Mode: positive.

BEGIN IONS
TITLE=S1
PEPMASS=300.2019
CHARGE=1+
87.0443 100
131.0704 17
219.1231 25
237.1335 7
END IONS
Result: [M+NH4]+ of C12H26O7; best candidate, uncertain: Hexaethylene glycol, OCCOCCOCCOCCOCCOCCO. Estimated probability 0.61. RT = 3.7 min.
Possible structures for C12H26O7 [M+NH4]+ (probability): 0.61 Hexaethylene glycol, OCCOCCOCCOCCOCCOCCO; 0.39 other
Annotated peaks: 237.1335: C10H21O6+ (C2H9NO lost); 219.1231: C10H19O5+ (C2H11NO2 lost); 131.0704: C6H11O3+; 87.0443: C4H7O2+

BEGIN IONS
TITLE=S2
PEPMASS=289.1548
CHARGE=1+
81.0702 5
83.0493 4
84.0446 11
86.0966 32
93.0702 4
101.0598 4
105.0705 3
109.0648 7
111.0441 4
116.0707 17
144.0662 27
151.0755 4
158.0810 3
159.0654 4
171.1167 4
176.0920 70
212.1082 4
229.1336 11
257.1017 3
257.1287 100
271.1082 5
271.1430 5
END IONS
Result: Neutral losses: CH4O to 257.1287, C2H4O2 to 229.1336. Low-mass fragments fit 116.0707 C5H10NO2+, 109.0648 C7H9O+, 86.0966 C5H12N+, 84.0446 C4H6NO+. No formula scored well. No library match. RT = 3.7 min

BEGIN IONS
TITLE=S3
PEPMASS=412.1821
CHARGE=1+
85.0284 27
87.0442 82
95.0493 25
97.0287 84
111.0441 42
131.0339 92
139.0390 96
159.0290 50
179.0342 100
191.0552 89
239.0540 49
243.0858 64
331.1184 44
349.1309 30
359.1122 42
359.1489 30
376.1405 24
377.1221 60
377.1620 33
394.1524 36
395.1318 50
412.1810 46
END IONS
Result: Low-mass fragments fit 159.0290 C6H7O5+, 139.0390 C7H7O3+, 131.0339 C5H7O4+, 111.0441 C6H7O2+, 97.0287 C5H5O2+, 95.0493 C6H7O+, 87.0442 C4H7O2+, 85.0284 C4H5O2+. No formula scored well. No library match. RT = 3.9 min

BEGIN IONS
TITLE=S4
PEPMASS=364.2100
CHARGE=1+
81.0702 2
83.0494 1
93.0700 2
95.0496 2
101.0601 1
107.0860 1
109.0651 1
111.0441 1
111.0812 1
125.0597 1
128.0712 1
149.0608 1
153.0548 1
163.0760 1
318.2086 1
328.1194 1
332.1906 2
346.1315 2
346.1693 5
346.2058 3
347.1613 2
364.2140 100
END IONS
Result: Low-mass fragments fit 153.0548 C8H9O3+, 128.0712 C6H10NO2+, 125.0597 C7H9O2+, 111.0441 C6H7O2+, 109.0651 C7H9O+, 107.0860 C8H11+, 101.0601 C5H9O2+, 95.0496 C6H7O+, 93.0700 C7H9+, 83.0494 C5H7O+, 81.0702 C6H9+. No formula scored well. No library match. RT = 3.8 min

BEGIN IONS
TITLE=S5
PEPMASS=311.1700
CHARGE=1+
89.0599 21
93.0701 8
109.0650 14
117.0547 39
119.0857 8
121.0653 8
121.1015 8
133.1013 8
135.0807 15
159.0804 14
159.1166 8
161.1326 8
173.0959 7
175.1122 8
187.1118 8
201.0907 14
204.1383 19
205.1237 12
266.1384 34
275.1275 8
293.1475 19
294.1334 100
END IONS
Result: Likely formula C13H26O8 ([M+H]+, ion C13H27O8+). RT = 3.8 min

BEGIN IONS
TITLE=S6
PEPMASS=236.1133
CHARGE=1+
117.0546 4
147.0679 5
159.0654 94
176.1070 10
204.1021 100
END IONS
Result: Likely magnesium adduct ion: MgC11H18NO3+. Estimated probability 0.56. RT = 3.9 min

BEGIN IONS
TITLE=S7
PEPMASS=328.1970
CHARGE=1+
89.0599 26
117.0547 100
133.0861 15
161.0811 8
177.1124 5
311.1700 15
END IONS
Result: [M+NH4]+ of C13H26O8, probably COC(=O)COCCOCCOCCOCCOCCO. Class: Carboxylic acids and derivatives. Estimated probability 0.73. RT = 3.7 min.
Possible structures for C13H26O8 [M+NH4]+ (probability): 0.73 COC(=O)COCCOCCOCCOCCOCCO; 0.27 other
Annotated peaks: 311.1700: C13H27O8+ (NH3 lost); 177.1124: C8H17O4+; 161.0811: C7H13O4+; 133.0861: C6H13O3+; 117.0547: C5H9O3+; 89.0599: C4H9O2+

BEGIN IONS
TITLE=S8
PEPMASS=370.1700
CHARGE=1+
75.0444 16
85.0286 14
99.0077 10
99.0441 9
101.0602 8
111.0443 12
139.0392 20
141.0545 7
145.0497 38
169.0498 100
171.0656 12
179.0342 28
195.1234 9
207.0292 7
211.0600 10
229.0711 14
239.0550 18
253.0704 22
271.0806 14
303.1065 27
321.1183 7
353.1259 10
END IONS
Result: Likely formula C14H24O10 ([M+NH4]+, ion C14H28NO10+). Estimated probability 0.83. RT = 3.6 min.
Annotated peaks: 321.1183: C13H21O9+ (CH7NO lost); 271.0806: C12H15O7+ (C2H13NO3 lost); 253.0704: C12H13O6+; 239.0550: C11H11O6+; 195.1234: C8H19O5+; 179.0342: C9H7O4+; 171.0656: C8H11O4+; 169.0498: C8H9O4+; 145.0497: C6H9O4+; 141.0545: C7H9O3+; 139.0392: C7H7O3+; 111.0443: C6H7O2+; 101.0602: C5H9O2+; 99.0441: C5H7O2+; 99.0077: C4H3O3+; 85.0286: C4H5O2+; 75.0444: C3H7O2+

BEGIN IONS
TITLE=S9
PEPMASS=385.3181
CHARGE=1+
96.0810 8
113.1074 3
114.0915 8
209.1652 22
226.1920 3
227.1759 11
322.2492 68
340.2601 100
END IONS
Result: Neutral losses: C2H7N to 340.2601. Low-mass fragments fit 114.0915 C6H12NO+, 96.0810 C6H10N+. Formula candidates: C20H41N4O3+ 0.37. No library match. RT = 3.7 min

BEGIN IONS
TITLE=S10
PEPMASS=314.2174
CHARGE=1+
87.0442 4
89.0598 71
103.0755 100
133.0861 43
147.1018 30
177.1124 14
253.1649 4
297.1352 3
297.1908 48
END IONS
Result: [M+NH4]+ of C13H28O7, probably hexaethylene glycol monomethyl ether, COCCOCCOCCOCCOCCOCCO. Class: Organooxygen compounds. Estimated probability 0.80. RT = 3.7 min.
Possible structures for C13H28O7 [M+NH4]+ (probability): 0.80 hexaethylene glycol monomethyl ether, COCCOCCOCCOCCOCCOCCO; 0.20 other
Annotated peaks: 297.1908: C13H29O7+ (NH3 lost); 147.1018: C7H15O3+; 133.0861: C6H13O3+; 103.0755: C5H11O2+; 89.0598: C4H9O2+; 87.0442: C4H7O2+

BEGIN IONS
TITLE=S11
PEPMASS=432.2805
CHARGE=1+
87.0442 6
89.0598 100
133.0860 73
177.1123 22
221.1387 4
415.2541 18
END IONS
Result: [M+NH4]+ of C18H38O10, probably Nonaethylene glycol, OCCOCCOCCOCCOCCOCCOCCOCCOCCO. Estimated probability 0.88. RT = 3.8 min.
Possible structures for C18H38O10 [M+NH4]+ (probability): 0.88 Nonaethylene glycol, OCCOCCOCCOCCOCCOCCOCCOCCOCCO; 0.12 other
Annotated peaks: 415.2541: C18H39O10+ (NH3 lost); 177.1123: C8H17O4+; 133.0860: C6H13O3+; 89.0598: C4H9O2+; 87.0442: C4H7O2+

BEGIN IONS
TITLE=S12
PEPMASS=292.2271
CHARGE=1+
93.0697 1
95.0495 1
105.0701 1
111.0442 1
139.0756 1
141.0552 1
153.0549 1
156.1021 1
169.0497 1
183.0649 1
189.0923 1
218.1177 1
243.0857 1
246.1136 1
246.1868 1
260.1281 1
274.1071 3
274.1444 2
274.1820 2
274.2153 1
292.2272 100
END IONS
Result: Ion formula probably C18H30NO2+. A better scan would help confirm this. RT = 3.8 min

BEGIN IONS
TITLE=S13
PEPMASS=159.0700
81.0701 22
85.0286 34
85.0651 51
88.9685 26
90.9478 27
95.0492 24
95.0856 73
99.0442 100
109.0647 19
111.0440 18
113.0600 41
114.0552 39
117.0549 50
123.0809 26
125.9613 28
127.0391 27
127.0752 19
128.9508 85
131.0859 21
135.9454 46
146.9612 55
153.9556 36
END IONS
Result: Likely inorganic or metal-containing ion. A better scan would help confirm this. Estimated probability 0.78. RT = 3.9 min

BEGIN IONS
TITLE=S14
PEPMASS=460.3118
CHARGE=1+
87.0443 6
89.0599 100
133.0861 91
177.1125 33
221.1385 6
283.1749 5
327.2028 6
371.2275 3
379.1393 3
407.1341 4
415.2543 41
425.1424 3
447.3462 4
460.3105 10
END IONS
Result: [M+NH4]+ of C20H42O10; best candidate, uncertain: PEG-10EO, CCOCCOCCOCCOCCOCCOCCOCCOCCOCCO. Class: Organooxygen compounds. Estimated probability 0.54. RT = 3.8 min.
Possible structures for C20H42O10 [M+NH4]+ (probability): 0.54 PEG-10EO, CCOCCOCCOCCOCCOCCOCCOCCOCCOCCO; 0.46 other
Annotated peaks: 460.3105: precursor; 415.2543: C18H39O10+ (C2H7N lost); 283.1749: C12H27O7+; 221.1385: C10H21O5+; 177.1125: C8H17O4+; 133.0861: C6H13O3+; 89.0599: C4H9O2+; 87.0443: C4H7O2+

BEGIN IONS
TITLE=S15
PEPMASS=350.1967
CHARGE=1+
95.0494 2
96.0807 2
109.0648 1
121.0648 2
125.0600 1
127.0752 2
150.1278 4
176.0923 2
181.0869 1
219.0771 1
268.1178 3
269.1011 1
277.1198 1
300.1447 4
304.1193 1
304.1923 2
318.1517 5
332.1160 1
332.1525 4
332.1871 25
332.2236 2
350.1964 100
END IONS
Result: Likely formula C19H27NO5 ([M+H]+, ion C19H28NO5+). Estimated probability 0.73. RT = 3.7 min.
Annotated peaks: 350.1964: precursor; 332.1871: C19H26NO4+ (H2O lost); 268.1178: C13H18NO5+ (C6H10 lost); 181.0869: C10H13O3+; 176.0923: C7H14NO4+; 150.1278: C10H16N+; 127.0752: C7H11O2+; 125.0600: C7H9O2+; 121.0648: C8H9O+; 109.0648: C7H9O+; 96.0807: C6H10N+; 95.0494: C6H7O+

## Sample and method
Source given for the study: environmental samples
Instrument: Q Exactive
Preparation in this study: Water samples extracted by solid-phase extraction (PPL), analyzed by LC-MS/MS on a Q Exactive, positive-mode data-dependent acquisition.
Setting: coral reef, Moorea
Material: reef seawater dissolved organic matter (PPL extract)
Extract: solid-phase extraction (PPL)
Project: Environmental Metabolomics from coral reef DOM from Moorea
